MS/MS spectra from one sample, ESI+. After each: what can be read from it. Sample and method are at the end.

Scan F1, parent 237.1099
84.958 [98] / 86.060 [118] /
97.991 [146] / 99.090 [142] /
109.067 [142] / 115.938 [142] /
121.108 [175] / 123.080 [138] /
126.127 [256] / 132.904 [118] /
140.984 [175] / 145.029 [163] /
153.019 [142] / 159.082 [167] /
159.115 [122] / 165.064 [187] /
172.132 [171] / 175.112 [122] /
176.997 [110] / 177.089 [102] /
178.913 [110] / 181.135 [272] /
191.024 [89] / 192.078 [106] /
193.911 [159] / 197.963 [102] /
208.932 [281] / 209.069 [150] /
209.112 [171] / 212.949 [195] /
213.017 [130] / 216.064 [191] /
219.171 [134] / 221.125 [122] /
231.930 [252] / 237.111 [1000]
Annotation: Losses from the precursor: C2H4O2 to 177.089. Small ions: 86.060 C4H8NO+. Formula: undetermined. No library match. RT 160 s.

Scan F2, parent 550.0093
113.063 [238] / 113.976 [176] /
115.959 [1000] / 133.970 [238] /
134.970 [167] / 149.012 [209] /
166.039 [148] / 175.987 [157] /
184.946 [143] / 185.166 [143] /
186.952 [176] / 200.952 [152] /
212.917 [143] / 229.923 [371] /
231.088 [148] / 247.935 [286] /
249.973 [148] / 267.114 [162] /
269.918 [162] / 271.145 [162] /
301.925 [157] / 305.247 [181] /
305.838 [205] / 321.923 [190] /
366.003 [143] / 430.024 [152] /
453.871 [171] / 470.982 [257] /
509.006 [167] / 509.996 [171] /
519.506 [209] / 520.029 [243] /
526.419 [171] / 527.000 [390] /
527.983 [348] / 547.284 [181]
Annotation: Likely inorganic or metal-containing ion. RT 160 s.

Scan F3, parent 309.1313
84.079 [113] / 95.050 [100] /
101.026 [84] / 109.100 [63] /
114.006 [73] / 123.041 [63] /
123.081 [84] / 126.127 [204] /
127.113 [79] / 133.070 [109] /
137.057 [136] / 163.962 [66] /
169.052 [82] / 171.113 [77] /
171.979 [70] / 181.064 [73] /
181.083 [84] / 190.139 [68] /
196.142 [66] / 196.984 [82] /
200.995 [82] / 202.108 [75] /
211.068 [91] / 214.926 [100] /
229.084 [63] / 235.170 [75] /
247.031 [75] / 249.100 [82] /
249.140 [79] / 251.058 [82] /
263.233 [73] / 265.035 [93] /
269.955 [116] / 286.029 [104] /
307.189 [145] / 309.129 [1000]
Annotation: Small ions: 123.081 C8H11O+, 95.050 C6H7O+. Formula: undetermined. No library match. RT 163 s.

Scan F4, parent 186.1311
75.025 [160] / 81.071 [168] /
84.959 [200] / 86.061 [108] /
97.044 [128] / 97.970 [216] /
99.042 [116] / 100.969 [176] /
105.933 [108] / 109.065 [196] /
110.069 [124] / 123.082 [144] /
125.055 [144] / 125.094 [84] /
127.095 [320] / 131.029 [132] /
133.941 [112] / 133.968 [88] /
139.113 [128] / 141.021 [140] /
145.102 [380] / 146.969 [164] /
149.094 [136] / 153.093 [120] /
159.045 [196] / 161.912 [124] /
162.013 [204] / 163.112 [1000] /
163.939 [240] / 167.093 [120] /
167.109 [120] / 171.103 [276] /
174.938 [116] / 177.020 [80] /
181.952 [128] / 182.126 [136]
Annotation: Small ions: 81.071 C6H9+. Formula: undetermined. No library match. RT 164 s.

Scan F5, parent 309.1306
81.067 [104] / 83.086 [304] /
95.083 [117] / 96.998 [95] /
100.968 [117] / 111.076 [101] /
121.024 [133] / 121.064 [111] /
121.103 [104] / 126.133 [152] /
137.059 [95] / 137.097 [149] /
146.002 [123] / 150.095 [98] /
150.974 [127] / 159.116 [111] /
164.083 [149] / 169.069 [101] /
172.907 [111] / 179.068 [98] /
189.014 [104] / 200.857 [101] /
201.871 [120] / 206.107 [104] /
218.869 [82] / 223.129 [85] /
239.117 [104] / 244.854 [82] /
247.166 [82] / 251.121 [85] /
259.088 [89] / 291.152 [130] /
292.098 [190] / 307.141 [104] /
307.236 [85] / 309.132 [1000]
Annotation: Losses from the precursor: C3H2O3 to 223.129. Small ions: 137.097 C9H13O+, 83.086 C6H11+. Formula: undetermined. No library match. RT 164 s.

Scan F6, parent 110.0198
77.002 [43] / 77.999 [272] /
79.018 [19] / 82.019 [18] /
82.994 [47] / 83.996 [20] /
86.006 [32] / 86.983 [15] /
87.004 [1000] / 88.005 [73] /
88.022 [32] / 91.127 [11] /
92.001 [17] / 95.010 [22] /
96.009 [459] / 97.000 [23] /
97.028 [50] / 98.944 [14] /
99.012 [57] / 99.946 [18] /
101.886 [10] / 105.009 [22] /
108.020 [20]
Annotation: Likely magnesium adduct ion: MgC2H7O2Na+. RT 169 s.

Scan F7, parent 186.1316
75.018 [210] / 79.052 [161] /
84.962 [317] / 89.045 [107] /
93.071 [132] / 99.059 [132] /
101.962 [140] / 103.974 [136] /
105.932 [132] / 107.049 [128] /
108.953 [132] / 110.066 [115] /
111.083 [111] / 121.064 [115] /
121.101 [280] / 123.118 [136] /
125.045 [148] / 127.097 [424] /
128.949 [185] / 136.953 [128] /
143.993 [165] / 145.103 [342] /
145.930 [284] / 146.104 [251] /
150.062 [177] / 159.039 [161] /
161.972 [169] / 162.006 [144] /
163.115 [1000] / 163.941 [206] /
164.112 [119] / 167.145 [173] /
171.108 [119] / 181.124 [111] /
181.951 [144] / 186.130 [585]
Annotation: Small ions: 123.118 C9H15+. Formula: undetermined. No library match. RT 169 s.

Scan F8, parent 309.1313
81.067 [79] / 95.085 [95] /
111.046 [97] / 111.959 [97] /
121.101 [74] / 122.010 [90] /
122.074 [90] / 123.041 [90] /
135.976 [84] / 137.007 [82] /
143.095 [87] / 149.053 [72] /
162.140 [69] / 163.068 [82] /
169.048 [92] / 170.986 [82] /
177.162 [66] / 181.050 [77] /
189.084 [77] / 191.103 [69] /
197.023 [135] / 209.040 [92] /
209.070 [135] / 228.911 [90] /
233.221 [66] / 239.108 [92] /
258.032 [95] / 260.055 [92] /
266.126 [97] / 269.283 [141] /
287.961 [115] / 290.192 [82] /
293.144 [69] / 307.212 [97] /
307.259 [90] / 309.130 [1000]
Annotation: Ion formula probably C11H21N2O8+. The call may need more than this one scan. RT 169 s.

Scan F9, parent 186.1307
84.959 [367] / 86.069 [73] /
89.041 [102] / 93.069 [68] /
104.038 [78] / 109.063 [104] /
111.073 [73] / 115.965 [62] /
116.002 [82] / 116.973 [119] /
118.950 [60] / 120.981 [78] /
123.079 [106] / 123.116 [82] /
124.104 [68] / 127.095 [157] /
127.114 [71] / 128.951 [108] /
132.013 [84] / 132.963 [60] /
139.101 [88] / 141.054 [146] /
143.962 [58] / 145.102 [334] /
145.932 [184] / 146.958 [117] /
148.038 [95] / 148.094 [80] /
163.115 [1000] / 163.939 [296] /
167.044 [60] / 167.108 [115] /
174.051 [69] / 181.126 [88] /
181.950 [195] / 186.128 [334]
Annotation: Formula: undetermined. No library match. RT 170 s.

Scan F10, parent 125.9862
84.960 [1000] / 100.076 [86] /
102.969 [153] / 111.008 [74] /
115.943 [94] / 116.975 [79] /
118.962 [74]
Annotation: Likely calcium adduct ion: CaC3H4NO2+. RT 170 s.

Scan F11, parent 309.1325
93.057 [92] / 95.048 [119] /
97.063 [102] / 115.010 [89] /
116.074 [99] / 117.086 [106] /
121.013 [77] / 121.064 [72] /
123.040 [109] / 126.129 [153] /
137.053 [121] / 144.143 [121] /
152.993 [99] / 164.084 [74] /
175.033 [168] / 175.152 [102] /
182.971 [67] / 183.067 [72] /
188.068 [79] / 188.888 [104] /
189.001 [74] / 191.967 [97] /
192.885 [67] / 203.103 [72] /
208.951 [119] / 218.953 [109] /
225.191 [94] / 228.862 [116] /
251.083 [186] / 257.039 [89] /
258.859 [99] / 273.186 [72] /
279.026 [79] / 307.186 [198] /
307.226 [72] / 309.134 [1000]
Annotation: Small ions: 126.129 C8H16N+. Formula: undetermined. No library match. RT 171 s.

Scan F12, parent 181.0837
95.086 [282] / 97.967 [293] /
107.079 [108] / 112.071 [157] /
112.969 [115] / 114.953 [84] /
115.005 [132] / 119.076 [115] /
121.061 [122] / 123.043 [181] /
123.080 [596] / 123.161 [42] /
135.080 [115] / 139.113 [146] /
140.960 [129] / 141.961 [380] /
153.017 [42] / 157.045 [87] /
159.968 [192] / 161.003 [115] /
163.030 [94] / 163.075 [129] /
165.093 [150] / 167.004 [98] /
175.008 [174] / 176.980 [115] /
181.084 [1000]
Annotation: Ion formula probably C8H14NaO3+. RT 172 s.

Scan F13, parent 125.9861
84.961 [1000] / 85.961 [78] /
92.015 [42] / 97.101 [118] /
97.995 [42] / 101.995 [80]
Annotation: Likely inorganic or metal-containing ion. A better scan would help confirm this. RT 173 s.

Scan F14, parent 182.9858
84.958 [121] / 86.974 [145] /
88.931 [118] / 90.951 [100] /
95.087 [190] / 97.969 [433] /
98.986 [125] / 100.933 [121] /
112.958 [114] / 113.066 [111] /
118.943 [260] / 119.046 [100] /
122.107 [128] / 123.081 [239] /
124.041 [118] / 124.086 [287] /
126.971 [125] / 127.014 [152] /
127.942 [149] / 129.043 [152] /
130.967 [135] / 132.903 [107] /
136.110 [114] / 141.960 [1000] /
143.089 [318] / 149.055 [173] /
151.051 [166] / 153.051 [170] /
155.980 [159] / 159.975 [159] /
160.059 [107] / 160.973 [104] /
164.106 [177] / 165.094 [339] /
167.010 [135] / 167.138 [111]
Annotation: Formula: undetermined. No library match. RT 174 s.

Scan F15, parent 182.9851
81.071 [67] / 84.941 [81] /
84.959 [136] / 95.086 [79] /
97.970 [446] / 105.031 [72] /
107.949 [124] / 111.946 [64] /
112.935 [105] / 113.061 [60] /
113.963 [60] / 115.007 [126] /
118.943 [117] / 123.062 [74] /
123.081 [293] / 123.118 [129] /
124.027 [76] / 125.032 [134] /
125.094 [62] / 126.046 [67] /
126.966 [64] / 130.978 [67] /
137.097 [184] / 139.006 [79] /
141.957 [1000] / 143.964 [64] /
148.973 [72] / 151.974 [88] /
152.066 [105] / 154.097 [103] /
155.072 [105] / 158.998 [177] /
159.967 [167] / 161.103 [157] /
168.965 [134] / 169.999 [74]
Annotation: Formula: undetermined. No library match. RT 175 s.

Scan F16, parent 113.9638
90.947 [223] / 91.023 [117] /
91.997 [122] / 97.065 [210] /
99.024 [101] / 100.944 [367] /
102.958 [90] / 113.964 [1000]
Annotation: Likely inorganic or metal-containing ion. RT 181 s.

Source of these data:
MS platform: maXis
Study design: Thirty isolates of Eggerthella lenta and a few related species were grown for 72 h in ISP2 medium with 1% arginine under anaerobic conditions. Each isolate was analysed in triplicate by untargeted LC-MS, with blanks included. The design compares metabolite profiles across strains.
Run type: blank
Method: maXis
Project: UCSF E lenta cultures of 30 isolates
